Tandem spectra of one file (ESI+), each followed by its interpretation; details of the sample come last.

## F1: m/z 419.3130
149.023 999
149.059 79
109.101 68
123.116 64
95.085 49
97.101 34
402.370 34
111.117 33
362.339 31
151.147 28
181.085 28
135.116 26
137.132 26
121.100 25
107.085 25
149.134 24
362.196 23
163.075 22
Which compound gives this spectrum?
Low-mass fragments fit 123.116 C9H15+, 109.101 C8H13+. Retention 38.6 min.

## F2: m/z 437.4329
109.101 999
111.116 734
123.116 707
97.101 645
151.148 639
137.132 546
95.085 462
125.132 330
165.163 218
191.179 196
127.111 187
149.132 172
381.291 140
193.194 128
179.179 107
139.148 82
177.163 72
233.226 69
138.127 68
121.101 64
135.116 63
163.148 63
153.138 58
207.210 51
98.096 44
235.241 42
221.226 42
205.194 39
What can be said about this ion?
Low-mass fragments fit 165.163 C12H21+, 163.148 C12H19+, 153.138 C9H17N2+, 151.148 C11H19+, 149.132 C11H17+, 139.148 C10H19+, 138.127 C9H16N+, 137.132 C10H17+, 135.116 C10H15+, 125.132 C9H17+, 123.116 C9H15+, 121.101 C9H13+, 111.116 C8H15+, 109.101 C8H13+, 97.101 C7H13+, 95.085 C7H11+. Retention 38.6 min.

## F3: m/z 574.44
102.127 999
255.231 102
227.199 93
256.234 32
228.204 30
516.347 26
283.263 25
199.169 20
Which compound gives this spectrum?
Low-mass fragments fit 102.127 C6H16N+. Retention 37.6 min.

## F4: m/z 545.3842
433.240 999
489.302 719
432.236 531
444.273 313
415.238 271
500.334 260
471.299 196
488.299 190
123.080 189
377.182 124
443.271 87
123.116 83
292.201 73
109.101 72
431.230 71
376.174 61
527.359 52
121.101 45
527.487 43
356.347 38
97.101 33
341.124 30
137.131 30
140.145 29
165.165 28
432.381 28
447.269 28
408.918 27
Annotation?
Low-mass fragments fit 123.116 C9H15+, 109.101 C8H13+. Retention 38.7 min.

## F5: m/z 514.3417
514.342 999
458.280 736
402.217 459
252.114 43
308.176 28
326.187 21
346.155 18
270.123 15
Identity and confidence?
Not annotated. Retention 37.4 min.

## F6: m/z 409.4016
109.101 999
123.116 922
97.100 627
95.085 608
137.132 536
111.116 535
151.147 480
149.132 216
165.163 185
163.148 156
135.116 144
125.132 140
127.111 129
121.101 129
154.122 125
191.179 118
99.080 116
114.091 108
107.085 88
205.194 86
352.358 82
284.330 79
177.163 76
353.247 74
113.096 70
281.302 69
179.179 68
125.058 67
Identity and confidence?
Low-mass fragments fit 165.163 C12H21+, 163.148 C12H19+, 151.147 C11H19+, 149.132 C11H17+, 137.132 C10H17+, 135.116 C10H15+, 125.132 C9H17+, 123.116 C9H15+, 121.101 C9H13+, 113.096 C7H13O+, 111.116 C8H15+, 109.101 C8H13+, 107.085 C8H11+, 97.100 C7H13+, 95.085 C7H11+. Retention 37.4 min.

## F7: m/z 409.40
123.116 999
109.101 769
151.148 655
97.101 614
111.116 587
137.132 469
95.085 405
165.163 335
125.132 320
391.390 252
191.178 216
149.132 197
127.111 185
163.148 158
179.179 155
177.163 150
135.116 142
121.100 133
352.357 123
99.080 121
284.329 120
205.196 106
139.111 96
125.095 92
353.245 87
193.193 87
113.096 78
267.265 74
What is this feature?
Low-mass fragments fit 165.163 C12H21+, 163.148 C12H19+, 151.148 C11H19+, 149.132 C11H17+, 137.132 C10H17+, 135.116 C10H15+, 127.111 C8H15O+, 125.132 C9H17+, 123.116 C9H15+, 121.100 C9H13+, 113.096 C7H13O+, 111.116 C8H15+, 109.101 C8H13+, 97.101 C7H13+, 95.085 C7H11+. Retention 38.6 min.

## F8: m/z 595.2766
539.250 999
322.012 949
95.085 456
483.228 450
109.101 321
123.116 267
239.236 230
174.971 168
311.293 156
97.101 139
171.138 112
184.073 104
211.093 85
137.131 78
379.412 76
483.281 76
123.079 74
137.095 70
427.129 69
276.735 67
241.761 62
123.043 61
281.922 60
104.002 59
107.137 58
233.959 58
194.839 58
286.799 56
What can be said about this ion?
Low-mass fragments fit 171.138 C10H19O2+, 137.131 C10H17+, 123.116 C9H15+, 109.101 C8H13+, 97.101 C7H13+, 95.085 C7H11+. Retention 38.3 min.

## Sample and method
Sample origin: Homo sapiens
Mass spectrometer: LTQ Orbitrap Velos
Preparation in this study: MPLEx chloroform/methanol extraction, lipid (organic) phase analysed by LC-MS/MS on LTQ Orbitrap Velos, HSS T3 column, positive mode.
Sample: method: lipidomics, positive mode, HSS T3 column, LTQ Orbitrap Velos; extract: MPLEx chloroform phase (lipids); material: primary human microvascular endothelial cells; time: 48 h; treatment: mock infection
Study: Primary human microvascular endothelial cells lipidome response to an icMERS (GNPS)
Keywords: omics, lipidomics, MERS-CoV
